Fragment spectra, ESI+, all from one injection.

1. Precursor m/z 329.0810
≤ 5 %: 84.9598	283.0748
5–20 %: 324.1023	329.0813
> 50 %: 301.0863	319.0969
Tentative composition C21H13O4+. tR 2.9 min.
Peaks:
  283.0748 C20H11O2+
  301.0863 C20H13O3+
  329.0813 C21H13O4+ (precursor)

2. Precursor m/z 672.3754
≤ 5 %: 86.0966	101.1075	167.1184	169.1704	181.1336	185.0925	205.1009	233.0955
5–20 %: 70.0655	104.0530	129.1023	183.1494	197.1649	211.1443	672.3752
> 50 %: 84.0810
Fragments with one fitting formula: 129.1023 C6H13N2O+, 84.0810 C5H10N+, 70.0655 C4H8N+. Tentative formulas, best first: C38H50N5O6+ 0.10. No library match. tR 3.3 min.

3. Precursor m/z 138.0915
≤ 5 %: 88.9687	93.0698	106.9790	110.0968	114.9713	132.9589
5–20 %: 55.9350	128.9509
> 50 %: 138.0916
Likely inorganic or metal-containing ion. tR 0.5 min.

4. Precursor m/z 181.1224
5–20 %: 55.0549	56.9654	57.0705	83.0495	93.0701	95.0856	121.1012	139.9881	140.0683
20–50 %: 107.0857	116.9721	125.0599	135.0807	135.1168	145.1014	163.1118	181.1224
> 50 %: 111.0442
C11H17O2+; most likely C11H16O2 as [M+H]+. No structure assigned. tR 4.6 min.
Peaks:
  55.0549 C4H7+
  57.0705 C4H9+
  83.0495 C5H7O+
  93.0701 C7H9+
  95.0856 C7H11+
  107.0857 C8H11+
  111.0442 C6H7O2+
  121.1012 C9H13+
  125.0599 C7H9O2+
  135.0807 C9H11O+
  135.1168 C10H15+
  145.1014 C11H13+
  163.1118 C11H15O+
  181.1224 C11H17O2+ (precursor)

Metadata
Organism listed for the study: Bacteria
Instrument: Q Exactive
Strain: JB232
Treatment: iron added
Project: Cheese culture extracts 20190516
Tags: cheese, bacteria, siderophore
